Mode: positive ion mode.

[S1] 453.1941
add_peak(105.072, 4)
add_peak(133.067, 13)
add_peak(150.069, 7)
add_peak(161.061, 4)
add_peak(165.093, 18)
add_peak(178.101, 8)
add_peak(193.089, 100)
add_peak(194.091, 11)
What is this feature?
Tentatively C=CCc1cc(OC)c(OC(C)C(OC(C)=O)c2ccc(OC)c(OC)c2)c(OC)c1 (C24H30O7, [M+Na]+). It comes off at 6.9 min.
Ranked candidates for C24H30O7 [M+Na]+: C=CCc1cc(OC)c(OC(C)C(OC(C)=O)c2ccc(OC)c(OC)c2)c(OC)c1 0.54; C=CCc1ccc(OC)c(OC(C)C(OC(C)=O)c2ccc(OC)c(OC)c2)c1OC 0.10; something else 0.36
Peak assignments: 105.072 C8H9+; 161.061 C10H9O2+; 165.093 C10H13O2+; 193.089 C11H13O3+

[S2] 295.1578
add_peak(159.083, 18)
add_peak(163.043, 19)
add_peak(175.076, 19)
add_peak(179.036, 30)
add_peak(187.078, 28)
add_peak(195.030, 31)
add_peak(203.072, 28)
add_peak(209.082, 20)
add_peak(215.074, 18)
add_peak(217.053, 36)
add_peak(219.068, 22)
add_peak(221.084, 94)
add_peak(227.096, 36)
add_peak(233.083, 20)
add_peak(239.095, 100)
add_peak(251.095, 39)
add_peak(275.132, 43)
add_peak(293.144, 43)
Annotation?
Losses from the precursor: C4H8 to 239.095, C5H8 to 227.096. Tentative formulas, best first: C17H19N4O+ (score 0.43, explains 81%). It comes off at 7.1 min.

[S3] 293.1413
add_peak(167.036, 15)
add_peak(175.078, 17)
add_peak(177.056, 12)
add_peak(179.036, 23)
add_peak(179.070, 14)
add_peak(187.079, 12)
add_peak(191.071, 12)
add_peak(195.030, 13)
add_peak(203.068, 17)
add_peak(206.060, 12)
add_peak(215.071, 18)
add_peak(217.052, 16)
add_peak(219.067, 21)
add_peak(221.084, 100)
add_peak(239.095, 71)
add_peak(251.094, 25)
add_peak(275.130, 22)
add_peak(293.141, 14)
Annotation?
Ion formula probably C16H21O5+. It comes off at 7.1 min.
Peak assignments: 167.036 C8H7O4+; 175.078 C11H11O2+; 177.056 C10H9O3+; 179.036 C9H7O4+; 179.070 C10H11O3+; 191.071 C11H11O3+; 195.030 C9H7O5+; 215.071 C13H11O3+; 219.067 C12H11O4+; 221.084 C12H13O4+; 239.095 C12H15O5+; 251.094 C13H15O5+; 275.130 C16H19O4+; 293.141 precursor

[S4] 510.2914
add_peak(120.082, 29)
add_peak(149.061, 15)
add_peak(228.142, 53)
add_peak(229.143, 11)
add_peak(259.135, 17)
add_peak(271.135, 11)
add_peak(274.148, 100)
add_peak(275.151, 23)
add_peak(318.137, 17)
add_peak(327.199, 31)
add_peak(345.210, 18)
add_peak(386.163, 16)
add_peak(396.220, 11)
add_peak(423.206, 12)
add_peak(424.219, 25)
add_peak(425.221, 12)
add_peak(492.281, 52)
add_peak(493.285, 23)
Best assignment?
Ion formula probably C30H40NO6+. It comes off at 7.1 min.
Peak assignments: 120.082 C8H10N+; 149.061 C9H9O2+; 228.142 C15H18NO+; 259.135 C16H19O3+; 271.135 C17H19O3+; 274.148 C16H20NO3+; 318.137 C17H20NO5+; 327.199 C21H27O3+; 345.210 C21H29O4+; 386.163 C21H24NO6+; 396.220 C24H30NO4+; 492.281 C30H38NO5+

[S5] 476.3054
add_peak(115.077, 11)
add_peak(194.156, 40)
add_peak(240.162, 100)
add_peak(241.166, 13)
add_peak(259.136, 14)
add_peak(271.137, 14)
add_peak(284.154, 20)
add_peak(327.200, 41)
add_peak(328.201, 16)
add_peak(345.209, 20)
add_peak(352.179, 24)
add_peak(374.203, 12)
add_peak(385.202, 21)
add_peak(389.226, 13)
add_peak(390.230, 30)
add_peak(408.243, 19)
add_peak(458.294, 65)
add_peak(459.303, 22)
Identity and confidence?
Ion C27H42NO6+, likely [M+H]+ of C27H41NO6; structure open. It comes off at 7.3 min.
Peak assignments: 115.077 C6H11O2+; 194.156 C12H20NO+; 240.162 C13H22NO3+; 259.136 C16H19O3+; 271.137 C17H19O3+; 327.200 C21H27O3+; 345.209 C21H29O4+; 352.179 C18H26NO6+; 390.230 C22H32NO5+; 408.243 C22H34NO6+; 458.294 C27H40NO5+

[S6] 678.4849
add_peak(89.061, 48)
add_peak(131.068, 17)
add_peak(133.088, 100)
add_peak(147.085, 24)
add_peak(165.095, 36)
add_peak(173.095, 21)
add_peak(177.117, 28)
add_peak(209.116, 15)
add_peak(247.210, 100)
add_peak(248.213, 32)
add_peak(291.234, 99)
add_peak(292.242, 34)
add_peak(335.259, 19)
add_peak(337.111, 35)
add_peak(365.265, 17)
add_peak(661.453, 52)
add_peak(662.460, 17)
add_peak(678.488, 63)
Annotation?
Ion formula probably C35H68NO11+. It comes off at 7.6 min.
Peak assignments: 89.061 C4H9O2+; 133.088 C6H13O3+; 291.234 C19H31O2+; 335.259 C21H35O3+; 661.453 C35H65O11+; 678.488 precursor

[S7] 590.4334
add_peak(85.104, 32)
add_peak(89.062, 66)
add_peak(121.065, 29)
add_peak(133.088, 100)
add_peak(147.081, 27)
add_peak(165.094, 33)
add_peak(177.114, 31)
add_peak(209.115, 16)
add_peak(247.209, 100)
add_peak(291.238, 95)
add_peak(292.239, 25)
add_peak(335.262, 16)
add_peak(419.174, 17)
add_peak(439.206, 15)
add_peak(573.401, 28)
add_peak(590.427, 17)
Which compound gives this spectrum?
[M+NH4]+ of C31H56O9; a weak lead is CCCCCCCCCc1ccc(OCCOCCOCCOCCOCCOCCOCCOCCO)cc1 or something close to it. Likely class: Phenol ethers. It comes off at 7.7 min.
Ranked candidates for C31H56O9 [M+NH4]+: CCCCCCCCCc1ccc(OCCOCCOCCOCCOCCOCCOCCOCCO)cc1 0.30; CCCCCCC(C)(C)c1ccc(OCCOCCOCCOCCOCCOCCOCCOCCO)cc1 0.20; something else 0.50
Peak assignments: 121.065 C8H9O+; 147.081 C10H11O+; 247.209 C17H27O+; 573.401 C31H57O9+; 590.427 precursor

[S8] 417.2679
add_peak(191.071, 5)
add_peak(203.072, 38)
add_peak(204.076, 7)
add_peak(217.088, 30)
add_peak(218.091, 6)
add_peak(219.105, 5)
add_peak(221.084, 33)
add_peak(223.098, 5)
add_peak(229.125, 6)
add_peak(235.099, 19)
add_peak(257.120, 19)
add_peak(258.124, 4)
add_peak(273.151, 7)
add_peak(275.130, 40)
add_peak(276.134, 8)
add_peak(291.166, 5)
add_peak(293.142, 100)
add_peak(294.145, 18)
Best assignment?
Tentatively Colupox a, CC(C)=CCC1(CC=C(C)C)C(=O)C(C(=O)C(C)C)=C2OC(C(C)(C)O)CC2=C1O (C25H36O5, [M+H]+). It comes off at 7.7 min.
Ranked candidates for C25H36O5 [M+H]+: Colupox a, CC(C)=CCC1(CC=C(C)C)C(=O)C(C(=O)C(C)C)=C2OC(C(C)(C)O)CC2=C1O 0.54; CC(C)=CCC1=C2OC(C(C)(C)O)CC2(CC=C(C)C)C(=O)C(C(=O)C(C)C)=C1O 0.07; Colupox b, CC(C)=CCC12CC(C(C)C)OC1=C(CC1OC1(C)C)C(O)=C(C(=O)C(C)C)C2=O 0.03; something else 0.36
Peak assignments: 191.071 C11H11O3+; 203.072 C12H11O3+; 217.088 C13H13O3+; 219.105 C13H15O3+; 221.084 C12H13O4+; 223.098 C12H15O4+; 229.125 C15H17O2+; 235.099 C13H15O4+; 257.120 C16H17O3+; 273.151 C17H21O3+; 275.130 C16H19O4+; 293.142 C16H21O5+

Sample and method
Source given for the study: food fermentation metagenome
Mass spectrometer: maXis
Preparation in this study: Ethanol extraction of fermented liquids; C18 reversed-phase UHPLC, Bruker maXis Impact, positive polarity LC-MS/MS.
Sample: setting: beverage; food ontology: complex; method: C18 RP-UHPLC, positive mode, maXis Impact; extract: ethanol; material: Beer
Data set: GFOP - Food - Plate3 fermentedLQ
Accession: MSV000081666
